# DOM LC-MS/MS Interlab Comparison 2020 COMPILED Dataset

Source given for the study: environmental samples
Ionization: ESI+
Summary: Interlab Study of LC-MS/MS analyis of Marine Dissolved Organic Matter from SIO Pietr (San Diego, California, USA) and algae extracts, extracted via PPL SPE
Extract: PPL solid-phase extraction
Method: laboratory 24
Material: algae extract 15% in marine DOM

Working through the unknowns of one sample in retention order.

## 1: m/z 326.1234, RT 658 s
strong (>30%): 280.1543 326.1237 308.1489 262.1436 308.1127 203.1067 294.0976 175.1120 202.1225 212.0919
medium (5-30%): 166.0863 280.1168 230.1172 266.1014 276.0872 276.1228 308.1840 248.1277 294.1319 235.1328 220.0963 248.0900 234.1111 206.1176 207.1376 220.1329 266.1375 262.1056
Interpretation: Ion formula C15H20NO7+; adduct and structure open.
Peaks:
  326.1237 C15H20NO7+ (precursor)
  308.1127 C15H18NO6+
  294.0976 C14H16NO6+
  276.0872 C14H14NO5+
  248.1277 C14H18NO3+
  235.1328 C14H19O3+
  230.1172 C14H16NO2+
  220.1329 C13H18NO2+
  220.0963 C12H14NO3+
  212.0919 C10H14NO4+
  207.1376 C13H19O2+
  206.1176 C12H16NO2+
  203.1067 C13H15O2+
  202.1225 C13H16NO+
  175.1120 C12H15O+
  166.0863 C9H12NO2+

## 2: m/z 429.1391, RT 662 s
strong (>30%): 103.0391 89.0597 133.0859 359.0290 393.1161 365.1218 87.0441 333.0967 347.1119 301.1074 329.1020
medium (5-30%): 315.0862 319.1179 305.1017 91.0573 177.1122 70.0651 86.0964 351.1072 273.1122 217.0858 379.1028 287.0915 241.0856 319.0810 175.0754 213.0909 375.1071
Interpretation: Precursor loses 3 H2O to 375.1071. By mass alone: 133.0859 C6H13O3+, 103.0391 C4H7O3+, 89.0597 C4H9O2+, 87.0441 C4H7O2+, 86.0964 C5H12N+, 70.0651 C4H8N+. Often a marker: 133.0859 (polyethylene glycol unit), 89.0597 (polyethylene glycol unit), 86.0964 (leucine or isoleucine immonium); isomers are possible. No confident formula. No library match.

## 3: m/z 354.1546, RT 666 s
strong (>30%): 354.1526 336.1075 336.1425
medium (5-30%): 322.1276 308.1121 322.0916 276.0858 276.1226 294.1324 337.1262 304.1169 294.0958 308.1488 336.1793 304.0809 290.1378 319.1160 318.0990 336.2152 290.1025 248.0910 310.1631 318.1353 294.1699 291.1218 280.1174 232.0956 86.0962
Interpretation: Precursor loses CH4O to 322.1276, CH2O2 to 308.1488, C2H6O to 308.1121, CH2O2 + H2O to 290.1378. By mass alone: 86.0962 C5H12N+. Often a marker: 86.0962 (leucine or isoleucine immonium); isomers are possible. No confident formula. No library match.

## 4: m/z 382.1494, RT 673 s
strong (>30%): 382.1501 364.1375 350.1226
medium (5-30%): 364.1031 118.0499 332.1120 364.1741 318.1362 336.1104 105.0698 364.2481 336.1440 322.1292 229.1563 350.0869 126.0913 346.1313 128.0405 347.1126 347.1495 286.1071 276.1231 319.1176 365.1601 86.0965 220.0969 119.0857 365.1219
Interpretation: Ion C18H24NO8+, likely [M+H]+ of C18H23NO8; structure open.

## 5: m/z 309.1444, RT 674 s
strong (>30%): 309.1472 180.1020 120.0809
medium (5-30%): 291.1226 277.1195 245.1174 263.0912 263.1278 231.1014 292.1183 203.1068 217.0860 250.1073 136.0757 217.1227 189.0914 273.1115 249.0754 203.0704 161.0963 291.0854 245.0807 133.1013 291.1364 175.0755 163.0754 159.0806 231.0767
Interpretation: Precursor loses NH3 to 292.1183, CH4O to 277.1195, C5H7NO3 to 180.1020. By mass alone: 136.0757 C8H10NO+, 133.1013 C10H13+, 120.0809 C8H10N+. Often a marker: 136.0757 (tyrosine immonium), 120.0809 (phenylalanine immonium); isomers are possible. No confident formula. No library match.

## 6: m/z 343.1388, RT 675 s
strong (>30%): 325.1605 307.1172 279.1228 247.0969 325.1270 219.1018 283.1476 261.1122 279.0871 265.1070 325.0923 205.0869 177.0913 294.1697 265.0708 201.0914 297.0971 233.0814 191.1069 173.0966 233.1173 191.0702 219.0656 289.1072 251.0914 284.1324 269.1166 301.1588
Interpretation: Ion C16H23O8+, likely [M+H]+ of C16H22O8; structure open.
Peaks:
  307.1172 C16H19O6+
  297.0971 C14H17O7+
  289.1072 C16H17O5+
  279.1228 C15H19O5+
  279.0871 C14H15O6+
  265.1070 C14H17O5+
  265.0708 C13H13O6+
  261.1122 C15H17O4+
  251.0914 C13H15O5+
  247.0969 C14H15O4+
  233.1173 C14H17O3+
  233.0814 C13H13O4+
  219.1018 C13H15O3+
  205.0869 C12H13O3+
  201.0914 C13H13O2+
  191.1069 C12H15O2+
  191.0702 C11H11O3+
  177.0913 C11H13O2+
  173.0966 C12H13O+

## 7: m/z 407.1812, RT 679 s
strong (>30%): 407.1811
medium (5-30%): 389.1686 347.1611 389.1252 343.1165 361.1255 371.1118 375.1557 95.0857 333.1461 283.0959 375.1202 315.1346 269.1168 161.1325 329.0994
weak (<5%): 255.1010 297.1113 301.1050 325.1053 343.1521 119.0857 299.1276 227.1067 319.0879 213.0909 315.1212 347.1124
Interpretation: Precursor loses CH4O to 375.1557, C2H4O2 to 347.1611. By mass alone: 161.1325 C12H17+, 119.0857 C9H11+, 95.0857 C7H11+. No confident formula. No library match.

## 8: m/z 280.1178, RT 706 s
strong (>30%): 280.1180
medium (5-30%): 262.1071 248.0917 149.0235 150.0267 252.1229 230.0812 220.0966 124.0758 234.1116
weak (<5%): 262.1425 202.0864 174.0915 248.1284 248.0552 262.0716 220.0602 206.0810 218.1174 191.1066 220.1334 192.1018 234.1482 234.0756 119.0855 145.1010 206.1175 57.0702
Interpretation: Tentative composition C14H18NO5+. The call may need more than this one scan.
Peaks:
  280.1180 C14H18NO5+ (precursor)
  262.1071 C14H16NO4+
  252.1229 C13H18NO4+
  248.0917 C13H14NO4+
  234.0756 C12H12NO4+
  230.0812 C13H12NO3+
  220.0966 C12H14NO3+
  220.0602 C11H10NO4+
  218.1174 C13H16NO2+
  206.1175 C12H16NO2+
  206.0810 C11H12NO3+
  202.0864 C12H12NO2+
  192.1018 C11H14NO2+
  191.1066 C12H15O2+
  174.0915 C11H12NO+
  149.0235 C8H5O3+
  145.1010 C11H13+
  124.0758 C7H10NO+
  119.0855 C9H11+
  57.0702 C4H9+

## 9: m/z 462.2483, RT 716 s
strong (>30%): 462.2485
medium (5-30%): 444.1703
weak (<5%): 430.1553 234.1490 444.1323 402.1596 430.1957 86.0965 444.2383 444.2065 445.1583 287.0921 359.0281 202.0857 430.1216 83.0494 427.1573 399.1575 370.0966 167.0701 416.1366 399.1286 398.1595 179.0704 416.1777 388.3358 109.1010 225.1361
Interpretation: Precursor loses H2O to 444.2383. By mass alone: 109.1010 C8H13+, 86.0965 C5H12N+, 83.0494 C5H7O+. Often a marker: 86.0965 (leucine or isoleucine immonium); isomers are possible. No confident formula. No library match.

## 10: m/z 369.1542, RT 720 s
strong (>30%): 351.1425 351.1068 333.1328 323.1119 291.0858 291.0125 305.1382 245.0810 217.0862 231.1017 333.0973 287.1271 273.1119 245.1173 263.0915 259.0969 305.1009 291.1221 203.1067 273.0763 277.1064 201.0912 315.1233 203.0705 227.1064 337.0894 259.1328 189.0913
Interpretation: Ion C18H25O8+, likely [M+H]+ of C18H24O8; structure open.
Peaks:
  333.1328 C18H21O6+
  323.1119 C16H19O7+
  315.1233 C18H19O5+
  305.1382 C17H21O5+
  291.1221 C16H19O5+
  291.0858 C15H15O6+
  287.1271 C17H19O4+
  277.1064 C15H17O5+
  273.1119 C16H17O4+
  273.0763 C15H13O5+
  263.0915 C14H15O5+
  259.1328 C16H19O3+
  259.0969 C15H15O4+
  245.1173 C15H17O3+
  231.1017 C14H15O3+
  227.1064 C15H15O2+
  217.0862 C13H13O3+
  203.1067 C13H15O2+
  203.0705 C12H11O3+
  201.0912 C13H13O2+
  189.0913 C12H13O2+

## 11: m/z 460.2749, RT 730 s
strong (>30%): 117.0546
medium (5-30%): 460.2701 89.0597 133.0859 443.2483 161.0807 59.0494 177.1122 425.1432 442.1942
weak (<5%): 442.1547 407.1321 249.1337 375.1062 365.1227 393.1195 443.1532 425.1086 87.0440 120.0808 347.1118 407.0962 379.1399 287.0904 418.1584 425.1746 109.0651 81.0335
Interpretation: [M+NH4]+ of C19H38O11, probably COC(=O)COCCOCCOCCOCCOCCOCCOCCOCCO. Likely class: Carboxylic acids and derivatives.
Chance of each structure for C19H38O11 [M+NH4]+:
  COC(=O)COCCOCCOCCOCCOCCOCCOCCOCCO (0.70)
  O=C(O)CCOCCOCCOCCOCCOCCOCCOCCOCCO (0.05)
  none of these (0.25)
Peaks:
  460.2701 C19H42NO11+ (precursor)
  443.2483 C19H39O11+
  249.1337 C11H21O6+
  177.1122 C8H17O4+ from *CCOCCOCCOCCO
  161.0807 C7H13O4+
  133.0859 C6H13O3+ from *CCOCCOCCO
  117.0546 C5H9O3+
  89.0597 C4H9O2+ from *CCOCCO
  59.0494 C3H7O+

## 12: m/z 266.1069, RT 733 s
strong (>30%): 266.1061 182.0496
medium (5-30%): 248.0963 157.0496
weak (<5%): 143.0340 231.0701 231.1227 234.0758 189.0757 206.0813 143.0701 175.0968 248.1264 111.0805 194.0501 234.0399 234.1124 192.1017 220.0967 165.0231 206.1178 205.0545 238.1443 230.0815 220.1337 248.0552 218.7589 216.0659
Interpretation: Tentative composition C11H16N5OS+. The call may need more than this one scan.
Chance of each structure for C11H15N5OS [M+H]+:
  CSc1nc(NCC=C(C)CO)c2[nH]cnc2n1 (0.44)
  none of these (0.56)
Peaks:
  266.1061 C11H16N5OS+ (precursor)
  248.0963 C11H14N5S+
  231.0701 C11H11N4S+
  182.0496 C6H8N5S+

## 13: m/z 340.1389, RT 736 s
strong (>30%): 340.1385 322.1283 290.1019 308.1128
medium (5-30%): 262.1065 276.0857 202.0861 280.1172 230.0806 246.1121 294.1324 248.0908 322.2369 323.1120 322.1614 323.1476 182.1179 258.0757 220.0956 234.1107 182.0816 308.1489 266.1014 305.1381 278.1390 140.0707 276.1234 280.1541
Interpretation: Ion C16H22NO7+, likely [M+H]+ of C16H21NO7; structure open.
Peaks:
  340.1385 C16H22NO7+ (precursor)
  323.1120 C16H19O7+
  322.1283 C16H20NO6+
  308.1128 C15H18NO6+
  290.1019 C15H16NO5+
  280.1172 C14H18NO5+
  278.1390 C15H20NO4+
  276.1234 C15H18NO4+
  258.0757 C14H12NO4+
  246.1121 C14H16NO3+
  230.0806 C13H12NO3+
  202.0861 C12H12NO2+
  182.1179 C10H16NO2+
  182.0816 C9H12NO3+
  140.0707 C7H10NO2+

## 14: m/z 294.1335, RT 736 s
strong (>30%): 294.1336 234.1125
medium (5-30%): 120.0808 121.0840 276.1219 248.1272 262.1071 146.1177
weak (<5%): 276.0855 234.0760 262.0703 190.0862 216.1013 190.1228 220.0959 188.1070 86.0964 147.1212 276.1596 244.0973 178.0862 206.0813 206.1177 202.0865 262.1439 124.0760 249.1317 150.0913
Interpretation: Ion C15H20NO5+, likely [M+H]+ of C15H19NO5; structure open.
Peaks:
  294.1336 C15H20NO5+ (precursor)
  262.1071 C14H16NO4+
  234.1125 C13H16NO3+
  234.0760 C12H12NO4+
  216.1013 C13H14NO2+
  190.1228 C12H16NO+
  190.0862 C11H12NO2+
  188.1070 C12H14NO+
  146.1177 C7H16NO2+
  120.0808 C8H10N+
  86.0964 C5H12N+

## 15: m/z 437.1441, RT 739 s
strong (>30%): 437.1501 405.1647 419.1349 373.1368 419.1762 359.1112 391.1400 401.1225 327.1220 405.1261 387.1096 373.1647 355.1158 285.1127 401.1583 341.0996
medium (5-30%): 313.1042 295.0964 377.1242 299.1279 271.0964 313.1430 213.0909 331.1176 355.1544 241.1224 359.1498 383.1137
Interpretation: Precursor loses H2O to 419.1349, 2 H2O to 401.1225, CH2O2 to 391.1400, C2H4O2 to 377.1242. No confident formula. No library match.
